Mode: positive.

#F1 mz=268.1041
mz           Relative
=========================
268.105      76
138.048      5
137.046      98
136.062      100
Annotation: [M+H]+ of C10H13N5O4, probably Adenosine, Nc1ncnc2c1ncn2C1OC(CO)C(O)C1O. Likely class: Purine nucleosides. Confidence 0.81. RT = 0.9 min.
Structure candidates for C10H13N5O4 [M+H]+, most likely first: Adenosine, Nc1ncnc2c1ncn2C1OC(CO)C(O)C1O: 0.81; none of these: 0.19
Peak assignments: 136.062 C5H6N5+ protonated adenine; 137.046 C5H5N4O+; 268.105 C10H14N5O4+ (precursor)

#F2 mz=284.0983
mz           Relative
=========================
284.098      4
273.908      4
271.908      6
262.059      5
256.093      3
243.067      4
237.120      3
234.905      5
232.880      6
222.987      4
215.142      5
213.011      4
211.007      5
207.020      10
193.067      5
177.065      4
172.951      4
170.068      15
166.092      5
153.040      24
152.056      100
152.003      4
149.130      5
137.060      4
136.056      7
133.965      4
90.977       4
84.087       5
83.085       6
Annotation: Best ion formula, uncertain: C10H14N5O5+. Confidence 0.68. RT = 0.9 min.
Structure candidates for C10H13N5O5 [M+H]+, most likely first: Guanosine, Nc1nc2c(ncn2C2OC(CO)C(O)C2O)c(=O)[nH]1: 0.26; none of these: 0.74
Peak assignments: 83.085 C6H11+; 152.056 C5H6N5O+; 153.040 C5H5N4O2+; 284.098 C10H14N5O5+ (precursor)

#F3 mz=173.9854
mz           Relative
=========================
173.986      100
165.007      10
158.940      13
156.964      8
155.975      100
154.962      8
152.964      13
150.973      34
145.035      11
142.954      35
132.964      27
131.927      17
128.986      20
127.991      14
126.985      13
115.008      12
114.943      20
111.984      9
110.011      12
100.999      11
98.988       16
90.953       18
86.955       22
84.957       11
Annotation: Ion C5H4NO4S+, likely [M+H]+ of C5H3NO4S; structure open. Much of the strong signal is not assigned to this ion. RT = 0.9 min

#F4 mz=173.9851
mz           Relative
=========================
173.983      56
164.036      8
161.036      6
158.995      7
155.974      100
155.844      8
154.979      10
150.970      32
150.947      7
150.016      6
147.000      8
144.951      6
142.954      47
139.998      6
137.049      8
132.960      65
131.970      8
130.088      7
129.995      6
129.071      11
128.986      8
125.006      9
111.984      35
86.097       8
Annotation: Likely inorganic or metal-containing ion. Confidence 0.80. RT = 1.0 min

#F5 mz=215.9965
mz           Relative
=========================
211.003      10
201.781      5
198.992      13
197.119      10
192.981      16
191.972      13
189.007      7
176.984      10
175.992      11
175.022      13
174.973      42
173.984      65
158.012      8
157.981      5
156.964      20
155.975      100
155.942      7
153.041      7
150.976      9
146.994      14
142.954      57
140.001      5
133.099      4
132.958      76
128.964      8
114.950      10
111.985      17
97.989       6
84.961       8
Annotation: Likely inorganic or metal-containing ion. Confidence 0.65. RT = 1.0 min

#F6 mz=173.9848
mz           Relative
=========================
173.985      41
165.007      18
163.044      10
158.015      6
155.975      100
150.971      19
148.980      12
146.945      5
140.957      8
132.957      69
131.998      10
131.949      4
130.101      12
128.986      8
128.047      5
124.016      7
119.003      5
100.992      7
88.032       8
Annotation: Likely inorganic or metal-containing ion. Confidence 0.80. RT = 1.0 min

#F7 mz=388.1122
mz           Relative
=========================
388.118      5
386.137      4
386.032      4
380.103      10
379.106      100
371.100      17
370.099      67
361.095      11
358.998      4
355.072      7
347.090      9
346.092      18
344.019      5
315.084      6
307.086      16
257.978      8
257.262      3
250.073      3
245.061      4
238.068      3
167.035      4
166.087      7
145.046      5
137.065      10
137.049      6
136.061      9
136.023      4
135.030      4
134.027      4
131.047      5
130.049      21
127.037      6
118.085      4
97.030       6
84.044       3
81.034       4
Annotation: No annotation. RT = 1.0 min

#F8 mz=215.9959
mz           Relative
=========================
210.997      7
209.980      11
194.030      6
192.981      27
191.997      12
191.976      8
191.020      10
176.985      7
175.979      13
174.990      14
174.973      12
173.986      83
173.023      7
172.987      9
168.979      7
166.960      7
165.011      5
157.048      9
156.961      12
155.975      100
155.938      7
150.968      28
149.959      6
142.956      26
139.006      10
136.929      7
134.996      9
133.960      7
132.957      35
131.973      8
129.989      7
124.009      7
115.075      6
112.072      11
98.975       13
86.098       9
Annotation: Likely inorganic or metal-containing ion. Confidence 0.80. RT = 1.0 min

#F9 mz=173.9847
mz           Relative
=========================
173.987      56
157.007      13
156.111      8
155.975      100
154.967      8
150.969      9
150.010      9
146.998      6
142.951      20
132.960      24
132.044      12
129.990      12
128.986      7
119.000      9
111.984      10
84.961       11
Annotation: Likely inorganic or metal-containing ion. Confidence 0.65. RT = 1.0 min

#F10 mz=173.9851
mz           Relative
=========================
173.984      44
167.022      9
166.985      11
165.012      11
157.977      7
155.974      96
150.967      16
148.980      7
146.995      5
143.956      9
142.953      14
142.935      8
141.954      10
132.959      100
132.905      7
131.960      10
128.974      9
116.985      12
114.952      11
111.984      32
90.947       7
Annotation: Likely inorganic or metal-containing ion. Confidence 0.80. RT = 1.1 min

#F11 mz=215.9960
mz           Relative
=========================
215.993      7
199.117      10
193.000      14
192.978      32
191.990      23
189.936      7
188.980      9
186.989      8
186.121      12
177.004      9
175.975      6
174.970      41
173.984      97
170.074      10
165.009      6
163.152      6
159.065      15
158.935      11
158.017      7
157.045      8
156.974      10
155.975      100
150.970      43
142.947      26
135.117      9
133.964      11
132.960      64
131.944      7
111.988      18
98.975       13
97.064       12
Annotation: Likely inorganic or metal-containing ion. Confidence 0.80. RT = 1.1 min

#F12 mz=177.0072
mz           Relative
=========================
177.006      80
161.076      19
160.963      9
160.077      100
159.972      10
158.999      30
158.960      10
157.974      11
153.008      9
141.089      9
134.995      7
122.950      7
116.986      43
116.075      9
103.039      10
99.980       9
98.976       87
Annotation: Likely inorganic or metal-containing ion. This scan alone may not settle the call. Confidence 0.78. RT = 1.1 min

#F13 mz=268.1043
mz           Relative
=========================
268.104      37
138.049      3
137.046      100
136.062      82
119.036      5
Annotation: [M+H]+ of C10H13N5O4, probably Adenosine, Nc1ncnc2c1ncn2C1OC(CO)C(O)C1O. Likely class: Purine nucleosides. Confidence 0.81. RT = 1.1 min.
Structure candidates for C10H13N5O4 [M+H]+, most likely first: Adenosine, Nc1ncnc2c1ncn2C1OC(CO)C(O)C1O: 0.81; none of these: 0.19
Peak assignments: 119.036 C5H3N4+; 136.062 C5H6N5+ protonated adenine; 137.046 C5H5N4O+; 268.104 C10H14N5O4+ (precursor)

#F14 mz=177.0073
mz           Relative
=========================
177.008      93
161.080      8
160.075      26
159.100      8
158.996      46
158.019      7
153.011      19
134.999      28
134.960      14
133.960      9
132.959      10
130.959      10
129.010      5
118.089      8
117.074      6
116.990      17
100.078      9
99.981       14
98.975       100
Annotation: Likely inorganic or metal-containing ion. Confidence 0.80. RT = 1.1 min

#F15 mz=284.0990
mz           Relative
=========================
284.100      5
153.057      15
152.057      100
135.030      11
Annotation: Ion C10H14N5O5+, likely [M+H]+ of C10H13N5O5; structure open. This scan alone may not settle the call. Confidence 0.85. RT = 1.1 min.
Structure candidates for C10H13N5O5 [M+H]+, most likely first: Guanosine, Nc1nc2c(ncn2C2OC(CO)C(O)C2O)c(=O)[nH]1: 0.08; Crotonoside, Nc1nc(O)nc2c1ncn2C1OC(CO)C(O)C1O: 0.04; 7-beta-Ribofuranosylguanine, Nc1nc2ncn(C3OC(CO)C(O)C3O)c2c(=O)[nH]1: 0.03; none of these: 0.85
Peak assignments: 135.030 C5H3N4O+; 152.057 C5H6N5O+; 284.100 C10H14N5O5+ (precursor)

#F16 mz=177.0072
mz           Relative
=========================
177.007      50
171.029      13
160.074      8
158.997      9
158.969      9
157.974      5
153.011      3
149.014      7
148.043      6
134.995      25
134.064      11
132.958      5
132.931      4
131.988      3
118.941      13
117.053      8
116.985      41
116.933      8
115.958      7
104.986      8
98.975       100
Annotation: Likely inorganic or metal-containing ion. Confidence 0.80. RT = 1.1 min

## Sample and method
Acquired on: maXis
Study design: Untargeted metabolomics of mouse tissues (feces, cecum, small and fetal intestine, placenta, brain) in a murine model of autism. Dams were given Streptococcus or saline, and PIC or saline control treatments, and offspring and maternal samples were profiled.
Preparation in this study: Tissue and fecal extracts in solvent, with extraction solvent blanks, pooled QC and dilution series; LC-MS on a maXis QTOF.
Run type: pooled QC
Project: CalTech murine model autism study
